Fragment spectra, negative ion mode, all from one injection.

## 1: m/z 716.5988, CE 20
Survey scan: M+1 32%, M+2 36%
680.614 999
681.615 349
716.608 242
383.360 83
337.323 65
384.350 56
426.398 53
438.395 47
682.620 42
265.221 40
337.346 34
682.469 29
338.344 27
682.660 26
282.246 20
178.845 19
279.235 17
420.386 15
Composition C42H83ClNO5-; not identified further. This ion alone may not settle the call. Retention 5.7 min.

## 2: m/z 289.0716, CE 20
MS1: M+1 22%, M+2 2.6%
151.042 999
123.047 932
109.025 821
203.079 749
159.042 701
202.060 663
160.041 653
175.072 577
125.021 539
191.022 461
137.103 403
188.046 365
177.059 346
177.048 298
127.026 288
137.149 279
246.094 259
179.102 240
Composition C15H13O6-; not identified further. May be an in-source fragment. Much of the strong signal is not assigned to this ion. Retention 0.3 min.

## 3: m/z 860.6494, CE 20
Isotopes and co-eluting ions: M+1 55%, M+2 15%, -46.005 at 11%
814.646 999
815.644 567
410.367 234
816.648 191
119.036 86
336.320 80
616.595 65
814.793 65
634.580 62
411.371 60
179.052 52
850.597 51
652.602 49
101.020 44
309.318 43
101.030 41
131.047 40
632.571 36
Precursor loses CH2O2 to 814.646. Composition C47H90NO12-; not identified further. Class: Sphingolipids. A better scan would help confirm this. (p = 0.98). Retention 4.8 min.

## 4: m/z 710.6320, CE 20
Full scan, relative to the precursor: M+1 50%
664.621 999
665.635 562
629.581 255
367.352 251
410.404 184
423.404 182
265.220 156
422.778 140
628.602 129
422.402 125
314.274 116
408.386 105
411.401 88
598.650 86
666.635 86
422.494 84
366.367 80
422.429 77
Composition C43H84NO6-; not identified further. A better scan would help confirm this. (p = 0.97). Retention 6.0 min.

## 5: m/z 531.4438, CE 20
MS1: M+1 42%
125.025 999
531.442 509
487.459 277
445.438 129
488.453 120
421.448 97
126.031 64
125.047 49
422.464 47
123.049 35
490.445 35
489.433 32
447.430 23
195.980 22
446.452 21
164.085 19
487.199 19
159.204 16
Ion C34H59O4-, likely [M-H]- of C34H60O4; structure open. A better scan would help confirm this. (p = 0.85). Retention 5.0 min.
Possible structures for C34H60O4 [M-H]- (probability): CCCCCCCCCCCCCCCCCCCCCCCCCCCC(=O)c1c(O)cc(O)cc1O (in silico) (11%); CCCCCCCCCCCCCCCCCCCCCCCCCCCC(=O)Oc1cc(O)cc(O)c1 (in silico) (6%); not listed (83%)

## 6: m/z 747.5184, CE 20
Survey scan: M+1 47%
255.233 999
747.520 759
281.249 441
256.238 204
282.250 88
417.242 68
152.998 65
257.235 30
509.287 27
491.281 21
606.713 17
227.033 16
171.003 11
Ion formula probably C40H76O10P-. Retention 4.1 min.

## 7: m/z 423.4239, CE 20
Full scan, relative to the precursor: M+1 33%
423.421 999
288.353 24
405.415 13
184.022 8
Precursor loses H2O to 405.415. Ion formula probably C28H55O2-. A better scan would help confirm this. Retention 5.8 min.

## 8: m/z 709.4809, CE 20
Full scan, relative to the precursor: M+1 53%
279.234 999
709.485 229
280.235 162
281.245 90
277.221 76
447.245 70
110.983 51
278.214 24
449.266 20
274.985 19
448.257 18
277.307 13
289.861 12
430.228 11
Ion C40H70O8P-, likely [M-H]- of C40H71O8P; structure open. Class: Glycerophospholipids. A better scan would help confirm this. (p = 0.89). Retention 3.9 min.
Possible structures for C40H71O8P [M-H]- (probability): CCCCCC=CCC=CCCCCCCCC(=O)OCC(COP(=O)(O)OC)OC(=O)CCCCCCCC=CCC=CCCCCC (18%); CCCCC=CCC=CCCCCCCCC(=O)OCC(COP(=O)(O)OCC)OC(=O)CCCCCCCC=CCC=CCCCCC (16%); CCC=CCC=CCC=CCCCCCCCC(=O)OC(COC(=O)CCCCCCCC=CCCCCCCCC)COP(=O)(O)OC (9%); CCCC=CCC=CCCCCCCCC(=O)OCC(COP(=O)(O)OCCC)OC(=O)CCCCCCCC=CCC=CCCCCC (3%); not listed (54%)

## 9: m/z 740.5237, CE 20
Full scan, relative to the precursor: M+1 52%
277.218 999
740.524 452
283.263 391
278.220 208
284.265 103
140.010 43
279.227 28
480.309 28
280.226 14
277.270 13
A weak lead: PE 36:3, C41H76NO8P, [M-H]-. (p = 0.50). Retention 4.4 min.

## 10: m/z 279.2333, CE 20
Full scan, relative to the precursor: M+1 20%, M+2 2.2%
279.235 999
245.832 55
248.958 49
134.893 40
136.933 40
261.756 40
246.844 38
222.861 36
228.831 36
Ion formula probably C18H31O2-. Retention 2.7 min.

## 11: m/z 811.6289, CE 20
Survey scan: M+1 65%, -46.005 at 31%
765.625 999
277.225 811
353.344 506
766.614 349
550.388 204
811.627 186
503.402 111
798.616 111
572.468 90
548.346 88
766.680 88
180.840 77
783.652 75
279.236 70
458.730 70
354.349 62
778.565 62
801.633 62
Precursor loses CH2O2 to 765.625. Retention 5.5 min.

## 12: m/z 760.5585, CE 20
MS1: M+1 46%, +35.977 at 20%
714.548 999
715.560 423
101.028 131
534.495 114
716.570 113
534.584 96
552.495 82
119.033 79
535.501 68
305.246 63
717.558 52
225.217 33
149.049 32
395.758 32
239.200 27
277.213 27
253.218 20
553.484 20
Precursor loses CO2 to 716.570. Composition C41H78NO11-; not identified further. A better scan would help confirm this. Retention 3.9 min.

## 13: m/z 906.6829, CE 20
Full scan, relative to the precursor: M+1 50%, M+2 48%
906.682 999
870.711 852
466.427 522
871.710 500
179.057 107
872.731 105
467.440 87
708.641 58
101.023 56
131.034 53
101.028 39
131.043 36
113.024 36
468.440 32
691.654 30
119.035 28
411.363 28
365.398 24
Composition C50H97ClNO10-; not identified further. Class: Sphingolipids. A better scan would help confirm this. (p = 0.96). Retention 5.8 min.

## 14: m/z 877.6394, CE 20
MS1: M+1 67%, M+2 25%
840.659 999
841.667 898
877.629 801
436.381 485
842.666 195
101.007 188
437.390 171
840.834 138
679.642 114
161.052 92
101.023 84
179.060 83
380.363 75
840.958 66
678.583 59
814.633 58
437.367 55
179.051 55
A weak lead: HexCer 42:2;O4, C48H91NO10, [M+Cl]-. What was isolated is the M+1 isotope of that ion. (p = 0.90). Retention 4.9 min.

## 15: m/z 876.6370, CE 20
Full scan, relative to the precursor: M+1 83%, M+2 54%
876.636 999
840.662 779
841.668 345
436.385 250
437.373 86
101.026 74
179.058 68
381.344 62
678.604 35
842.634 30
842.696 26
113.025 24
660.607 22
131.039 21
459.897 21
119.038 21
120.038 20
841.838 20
Precursor loses HCl to 840.662. A weak lead: HexCer 42:2;O4, C48H91NO10, [M+Cl]-. (p = 0.95). Retention 4.9 min.

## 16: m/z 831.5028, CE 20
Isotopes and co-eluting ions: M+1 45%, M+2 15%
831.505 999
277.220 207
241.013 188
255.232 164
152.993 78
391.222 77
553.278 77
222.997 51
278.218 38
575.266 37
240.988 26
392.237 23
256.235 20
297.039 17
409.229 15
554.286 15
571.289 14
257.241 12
Composition C43H76O13P-; not identified further. Class: Glycerophospholipids. (p = 0.99). Retention 3.6 min.

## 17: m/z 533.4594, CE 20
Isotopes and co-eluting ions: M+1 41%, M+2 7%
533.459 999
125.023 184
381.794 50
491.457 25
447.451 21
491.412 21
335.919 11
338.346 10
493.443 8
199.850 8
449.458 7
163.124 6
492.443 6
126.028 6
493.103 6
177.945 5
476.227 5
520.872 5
Precursor loses C3H6 to 491.412. Ion formula probably C34H61O4-. A better scan would help confirm this. Retention 5.2 min.

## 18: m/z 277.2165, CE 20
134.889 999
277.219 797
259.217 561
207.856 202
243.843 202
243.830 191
Composition C18H29O2-; not identified further. A better scan would help confirm this. Much of the strong signal is not assigned to this ion. Retention 2.4 min.

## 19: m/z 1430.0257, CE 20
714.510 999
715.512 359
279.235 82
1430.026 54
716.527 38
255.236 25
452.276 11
Ion formula probably C78H147N2O16P2-. This ion alone may not settle the call. Much of the strong signal is not assigned to this ion. Retention 4.2 min.

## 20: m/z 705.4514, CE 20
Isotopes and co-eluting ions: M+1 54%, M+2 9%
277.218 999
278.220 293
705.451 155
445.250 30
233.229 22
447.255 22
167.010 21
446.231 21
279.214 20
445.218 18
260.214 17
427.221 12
[M-H]- of C40H67O8P; probably CCC=CCC=CCC=CCCCCCCCC(=O)OCC(COP(=O)(O)OC)OC(=O)CCCCCCCC=CCC=CCC=CCC or a near isomer. Class: Glycerophospholipids. (p = 0.73). Retention 3.5 min.
Possible structures for C40H67O8P [M-H]- (probability): CCC=CCC=CCC=CCCCCCCCC(=O)OCC(COP(=O)(O)OC)OC(=O)CCCCCCCC=CCC=CCC=CCC (73%); CCC=CCC=CCC=CCC=CCCCCCCC(=O)OC(COC(=O)CCCCCCCC=CCC=CCCC)COP(=O)(O)OC (4%); not listed (23%)

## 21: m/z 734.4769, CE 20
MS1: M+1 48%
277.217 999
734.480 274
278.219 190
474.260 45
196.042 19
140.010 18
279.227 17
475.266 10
Probably PE 36:6, C41H70NO8P, as [M-H]-. (p = 0.87). Retention 3.6 min.

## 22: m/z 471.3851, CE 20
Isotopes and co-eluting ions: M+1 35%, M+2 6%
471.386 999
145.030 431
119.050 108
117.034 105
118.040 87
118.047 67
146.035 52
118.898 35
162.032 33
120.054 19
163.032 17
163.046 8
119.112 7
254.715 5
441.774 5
[M-H]- of C31H52O3; a weak lead is docosyl 3-(4-hydroxyphenyl)prop-2-enoate, CCCCCCCCCCCCCCCCCCCCCCOC(=O)C=Cc1ccc(O)cc1 or something close to it. Class: Cinnamic acids and derivatives. A better scan would help confirm this. (p = 0.59). Retention 4.9 min.
Possible structures for C31H52O3 [M-H]- (probability): docosyl 3-(4-hydroxyphenyl)prop-2-enoate, CCCCCCCCCCCCCCCCCCCCCCOC(=O)C=Cc1ccc(O)cc1 (59%); not listed (41%)

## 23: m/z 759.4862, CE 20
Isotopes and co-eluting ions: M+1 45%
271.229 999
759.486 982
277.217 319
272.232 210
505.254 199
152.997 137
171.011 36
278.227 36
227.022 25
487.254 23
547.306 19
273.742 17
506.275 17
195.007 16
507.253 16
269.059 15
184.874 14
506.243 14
Ion formula probably C40H72O11P-. Retention 3.4 min.

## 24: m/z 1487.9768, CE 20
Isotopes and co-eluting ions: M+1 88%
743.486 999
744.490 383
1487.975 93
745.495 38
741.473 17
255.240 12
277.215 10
Ion formula probably C80H145O20P2-. This ion alone may not settle the call. Much of the strong signal is not assigned to this ion. Retention 3.7 min.

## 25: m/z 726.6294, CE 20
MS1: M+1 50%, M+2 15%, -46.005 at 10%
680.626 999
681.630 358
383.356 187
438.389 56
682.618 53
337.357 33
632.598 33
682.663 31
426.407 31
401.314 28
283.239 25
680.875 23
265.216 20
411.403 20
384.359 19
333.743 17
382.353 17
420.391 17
Precursor loses CH2O2 to 680.626. Composition C43H84NO7-; not identified further. A better scan would help confirm this. Retention 5.7 min.

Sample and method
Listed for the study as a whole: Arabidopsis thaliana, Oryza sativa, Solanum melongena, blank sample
MS platform: Waters XEVO-G2QTOF
Data set: A lipidome atlas in MS-DIAL 4 (Plants study)
Repository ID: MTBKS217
